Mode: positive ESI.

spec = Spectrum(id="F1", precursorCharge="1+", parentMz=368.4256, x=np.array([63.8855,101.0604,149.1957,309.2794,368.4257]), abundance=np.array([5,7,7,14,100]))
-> Ion formula probably C25H54N+. tR 4.8 min. Energy setting: 30.

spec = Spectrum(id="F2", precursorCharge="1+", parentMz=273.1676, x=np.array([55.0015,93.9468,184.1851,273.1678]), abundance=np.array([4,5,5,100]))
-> Ion formula probably C12H26NaO5+. Another ion of the same compound would help confirm this. tR 4.8 min. Energy setting: 30.

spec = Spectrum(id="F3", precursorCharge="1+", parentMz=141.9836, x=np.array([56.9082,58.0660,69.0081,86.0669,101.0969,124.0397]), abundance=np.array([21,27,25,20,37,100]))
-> Low-mass fragments fit 69.0081 C2HN2O+. tR 4.8 min. Energy setting: 30.

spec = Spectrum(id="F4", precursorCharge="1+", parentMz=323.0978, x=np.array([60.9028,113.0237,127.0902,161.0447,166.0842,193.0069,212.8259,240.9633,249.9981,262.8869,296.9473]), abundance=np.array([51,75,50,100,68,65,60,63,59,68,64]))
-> Ion formula probably C12H19O10+. This scan alone may not settle the call. Some main peaks are unassigned, so the spectrum may be mixed. tR 4.8 min. Energy setting: 30.

spec = Spectrum(id="F5", precursorCharge="1+", parentMz=233.1499, x=np.array([72.0819,104.9696,113.0840,130.0865,145.0314,233.1503]), abundance=np.array([6,5,14,100,6,30]), label=["C4H10N+ (C6H11NO4 lost)","","","C6H12NO2+ (C4H9NO2 lost)","","C10H21N2O4+ precursor"])
-> Ion formula probably C10H21N2O4+. Class: Carboxylic acids and derivatives. tR 4.8 min. Energy setting: 30.
Ranked candidates for C10H20N2O4 [M+H]+: Ethylenediamine-N,N'-di-a-butyric acid, CCC(NCCNC(CC)C(=O)O)C(=O)O: 0.12; C[N+](C)(CC[N+](C)(C)CC(=O)[O-])CC(=O)[O-]: 0.04; other: 0.84

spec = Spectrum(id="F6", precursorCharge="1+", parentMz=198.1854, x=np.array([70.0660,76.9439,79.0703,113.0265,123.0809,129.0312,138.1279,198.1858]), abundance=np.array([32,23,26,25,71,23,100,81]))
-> Ion formula probably C12H24NO+. This scan alone may not settle the call. The spectrum may be mixed. tR 4.9 min. Energy setting: 30.

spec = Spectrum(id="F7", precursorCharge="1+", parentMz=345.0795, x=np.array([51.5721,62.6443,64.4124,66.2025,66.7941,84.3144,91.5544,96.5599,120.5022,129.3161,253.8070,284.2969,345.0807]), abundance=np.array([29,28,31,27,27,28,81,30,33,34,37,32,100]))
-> Ion formula probably C12H18NaO10+. Another ion of the same compound would help confirm this. Some main peaks are unassigned, so the spectrum may be mixed. tR 4.9 min. Energy setting: 30.

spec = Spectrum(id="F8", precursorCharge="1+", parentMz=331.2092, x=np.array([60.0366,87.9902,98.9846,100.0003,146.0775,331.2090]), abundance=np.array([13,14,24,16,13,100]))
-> Ion formula probably C15H32NaO6+. Another ion of the same compound would help confirm this. tR 4.9 min. Energy setting: 30.

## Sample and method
Organism or sample type: Homo sapiens
Acquired on: Thermo Q Exactive Orbitrap
Study design: Untargeted lipidomics of whole blood from patients with maple syrup urine disease (MSUD), MSUD patients after liver transplantation, and healthy controls. The study asks how blood lipid profiles differ between these groups.
Material: whole blood
Method: reversed-phase C18, positive mode
Clinical group: MSUD after liver transplant
Extract: methanol
Sample: disease state: Pool of MSUD with transplant
Title: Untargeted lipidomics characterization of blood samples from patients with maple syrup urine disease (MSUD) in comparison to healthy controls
